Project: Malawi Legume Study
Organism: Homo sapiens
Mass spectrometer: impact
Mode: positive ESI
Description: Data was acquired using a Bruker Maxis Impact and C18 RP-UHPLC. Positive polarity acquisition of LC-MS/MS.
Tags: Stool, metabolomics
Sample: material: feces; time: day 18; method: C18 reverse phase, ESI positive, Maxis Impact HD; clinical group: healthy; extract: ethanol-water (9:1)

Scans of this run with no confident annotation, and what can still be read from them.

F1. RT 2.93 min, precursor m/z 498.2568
tall (over 20%) at m/z 177.0548 [C10H9O3+] 234.1117 [C13H16NO3+] 322.2169 [C22H28NO+] 323.2125 [C21H27N2O+] 498.2623 [C27H36N3O6+ (precursor)].
medium (5 to 20%) at m/z 117.0341 [C8H5O+] 145.0312 145.0945 162.0514 [C4H8N3O4+] 169.1303 179.0683 213.1055 239.1185 [C15H15N2O+] 249.0850 256.0602 [C14H10NO4+] 273.2534 305.1759 [C18H25O4+] 306.1940 339.1362 355.1191 [C20H19O6+] 369.0686 415.4866 458.2661 460.1895 490.0897 490.1919 496.2446 496.7435.
What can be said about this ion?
Tentatively Di-feruloyl-spermidine, COc1cc(C=CC(=O)NCCCCNCCCNC(=O)C=Cc2ccc(O)c(OC)c2)ccc1O or a related isomer (C27H35N3O6, [M+H]+).
Structure candidates for C27H35N3O6 [M+H]+, most likely first: 34% Di-feruloyl-spermidine, COc1cc(C=CC(=O)NCCCCNCCCNC(=O)C=Cc2ccc(O)c(OC)c2)ccc1O; 66% none of these

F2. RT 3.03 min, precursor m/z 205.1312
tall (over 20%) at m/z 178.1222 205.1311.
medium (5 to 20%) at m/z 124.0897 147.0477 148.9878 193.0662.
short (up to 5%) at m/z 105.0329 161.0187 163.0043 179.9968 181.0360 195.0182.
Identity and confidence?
Ion formula C10H18N2NaO+; adduct and structure open. This scan alone may not settle the call.

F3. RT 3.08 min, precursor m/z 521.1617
tall (over 20%) at m/z 145.0300 177.0557 [C10H9O3+] 521.1631 [C25H29O12+ (precursor)].
medium (5 to 20%) at m/z 146.0417 178.0524 296.9614 345.1093 371.0904 [C23H15O5+] 474.1475 518.3191.
short (up to 5%) at m/z 116.0738 121.0650 140.0700 157.0912 173.0761 176.9378 177.1268 219.0332 [C4H11O10+] 235.0661 257.1479 258.0096 273.0840 284.9336 331.1376 [C15H23O8+] 378.4510 405.3776 447.2238 513.9732.
Best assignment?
Best ion formula, uncertain: C25H29O12+. This scan alone may not settle the call.

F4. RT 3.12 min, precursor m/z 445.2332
tall (over 20%) at m/z 137.0592 [C8H9O2+] 250.1427 [C14H20NO3+] 267.1695 [C14H23N2O3+] 445.2330 [C24H33N2O6+ (precursor)].
medium (5 to 20%) at m/z 180.0752 251.1463.
short (up to 5%) at m/z 94.0422 115.0934 136.0389 136.9515 138.0631 179.0708 [C10H11O3+] 179.0972 182.9844 187.1535 196.1123 204.0021 229.9180 268.1662 273.2921 322.1681 323.0686 333.0779 343.1108 359.2438 380.1089 388.9673 392.0401.
Which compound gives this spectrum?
Tentatively JBIR-94, COc1cc(CCC(=O)NCCCCNC(=O)CCc2ccc(O)c(OC)c2)ccc1O (C24H32N2O6, [M+H]+). Likely class: Phenols.
Structure candidates for C24H32N2O6 [M+H]+, most likely first: 58% JBIR-94, COc1cc(CCC(=O)NCCCCNC(=O)CCc2ccc(O)c(OC)c2)ccc1O; 3% COc1ccc(CCC(=O)NCCCCNC(=O)CCc2ccc(OC)c(O)c2)cc1O (in silico); 39% none of these

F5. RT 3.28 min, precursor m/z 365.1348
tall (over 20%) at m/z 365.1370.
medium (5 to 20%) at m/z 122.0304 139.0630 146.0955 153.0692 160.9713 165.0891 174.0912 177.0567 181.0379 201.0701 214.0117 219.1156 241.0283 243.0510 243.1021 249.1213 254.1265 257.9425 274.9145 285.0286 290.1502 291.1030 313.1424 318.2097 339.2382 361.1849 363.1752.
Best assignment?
Ion formula C20H22NaO5+; adduct and structure open. This ion alone may not settle the call.

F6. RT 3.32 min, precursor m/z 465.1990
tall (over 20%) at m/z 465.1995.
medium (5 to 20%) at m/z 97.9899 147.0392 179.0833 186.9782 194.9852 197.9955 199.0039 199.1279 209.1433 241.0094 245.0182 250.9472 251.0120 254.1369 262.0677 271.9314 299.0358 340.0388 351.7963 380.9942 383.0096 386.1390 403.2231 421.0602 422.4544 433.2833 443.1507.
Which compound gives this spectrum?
Ion formula C24H30N2NaO6+; adduct and structure open. This ion alone may not settle the call.

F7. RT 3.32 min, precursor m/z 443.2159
tall (over 20%) at m/z 177.0563 267.1697 [C14H23N2O3+] 443.2178 [C24H31N2O6+ (precursor)].
medium (5 to 20%) at m/z 134.0284 137.0502 146.0262 147.0444 [C9H7O2+] 178.0610 195.0046 220.0342 237.0314 247.0189 247.1346 [C15H19O3+] 248.1388 265.1419 [C15H21O4+] 269.0150 297.0941 315.0914 321.0953 328.8793 339.2127 361.3935 364.1501 391.3408 400.1411 404.7940 413.1119 432.6979.
What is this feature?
Ion formula C24H31N2O6+; adduct and structure open. This scan alone may not settle the call.

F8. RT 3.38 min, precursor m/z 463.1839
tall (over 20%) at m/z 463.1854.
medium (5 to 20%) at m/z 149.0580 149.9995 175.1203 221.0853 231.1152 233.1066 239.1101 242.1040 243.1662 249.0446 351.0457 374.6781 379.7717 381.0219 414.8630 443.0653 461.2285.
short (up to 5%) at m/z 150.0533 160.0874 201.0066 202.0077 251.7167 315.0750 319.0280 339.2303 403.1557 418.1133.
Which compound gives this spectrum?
Best ion formula, uncertain: C24H28N2NaO6+. This scan alone may not settle the call.

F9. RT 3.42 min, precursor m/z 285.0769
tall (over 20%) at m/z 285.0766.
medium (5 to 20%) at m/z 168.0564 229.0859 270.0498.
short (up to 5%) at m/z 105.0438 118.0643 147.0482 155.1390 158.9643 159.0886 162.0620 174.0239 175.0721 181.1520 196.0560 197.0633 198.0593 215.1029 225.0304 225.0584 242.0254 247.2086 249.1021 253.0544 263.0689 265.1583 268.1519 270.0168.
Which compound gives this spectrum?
Ion formula C16H13O5+; adduct and structure open.

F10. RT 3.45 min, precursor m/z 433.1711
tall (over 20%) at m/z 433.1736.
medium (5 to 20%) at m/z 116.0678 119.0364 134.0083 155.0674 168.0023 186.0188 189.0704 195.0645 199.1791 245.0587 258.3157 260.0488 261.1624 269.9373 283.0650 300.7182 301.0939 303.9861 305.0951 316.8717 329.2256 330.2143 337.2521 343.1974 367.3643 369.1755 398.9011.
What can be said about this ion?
Ion formula C23H26N2NaO5+; adduct and structure open. This ion alone may not settle the call.

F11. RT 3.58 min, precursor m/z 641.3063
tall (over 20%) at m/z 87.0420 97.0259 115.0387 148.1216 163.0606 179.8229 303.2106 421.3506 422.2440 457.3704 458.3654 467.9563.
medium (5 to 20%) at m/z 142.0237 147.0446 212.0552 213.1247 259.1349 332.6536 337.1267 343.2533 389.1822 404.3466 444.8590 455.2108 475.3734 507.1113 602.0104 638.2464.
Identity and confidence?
Small ions: 115.0387 C5H7O3+.

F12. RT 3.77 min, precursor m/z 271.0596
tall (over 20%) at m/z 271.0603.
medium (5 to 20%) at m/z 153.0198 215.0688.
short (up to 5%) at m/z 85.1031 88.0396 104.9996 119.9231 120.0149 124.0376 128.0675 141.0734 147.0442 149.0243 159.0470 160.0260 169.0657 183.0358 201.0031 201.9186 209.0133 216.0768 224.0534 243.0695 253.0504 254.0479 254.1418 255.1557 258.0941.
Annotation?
Ion formula C15H11O5+; adduct and structure open.

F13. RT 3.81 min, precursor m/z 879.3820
tall (over 20%) at m/z 177.0537 [C10H9O3+] 323.0934 439.1917 615.2326 879.3906.
medium (5 to 20%) at m/z 145.0299 178.0564 207.0399 [C9H7N2O4+] 208.0593 231.1043 248.0477 261.0832 292.0686 345.1644 411.1855 420.1508 430.1598 437.1880 519.7211 613.2200 615.1373 [C30H23N4O11+] 616.2415 684.1713 695.5410 718.0583 781.2429 781.3043 [C42H45N4O11+] 877.3836.
What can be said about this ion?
Best ion formula, uncertain: C48H55N4O12+. This scan alone may not settle the call.

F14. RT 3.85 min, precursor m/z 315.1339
tall (over 20%) at m/z 149.0589 [C9H9O2+].
medium (5 to 20%) at m/z 105.0313 127.9549 150.0600 184.1007 192.9110 200.1084 [C13H14NO+] 203.0623 208.1111 [C15H14N+] 210.9221 213.1166 228.0727 228.1207 231.1364 [C15H19O2+] 239.0793 244.9211 250.9371 253.0993 [C15H13N2O2+] 255.0890 257.1179 [C16H17O3+] 263.0590 268.9103 269.1220 271.1395 287.1360 297.1322 307.9449 315.1308 [C17H19N2O4+ (precursor)].
Which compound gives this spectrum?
Best ion formula, uncertain: C17H19N2O4+.

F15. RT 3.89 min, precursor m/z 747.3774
tall (over 20%) at m/z 355.2624 [C24H35O2+] 373.2720 [C24H37O3+] 374.2757 391.2827 [C24H39O4+].
medium (5 to 20%) at m/z 147.0412 175.1466 185.1340 [C14H17+] 215.0882 227.1810 [C17H23+] 245.1565 247.9707 250.9123 259.0518 261.1958 331.8989 335.0380 [C15H11O9+] 355.9517 356.2595 386.1624 416.4853 459.5428 603.1801 603.8595 644.0196 705.9752 727.0239 728.2805 736.8253.
What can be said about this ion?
Best ion formula, uncertain: C36H59O16+. Likely class: Steroids and steroid derivatives. This scan alone may not settle the call.
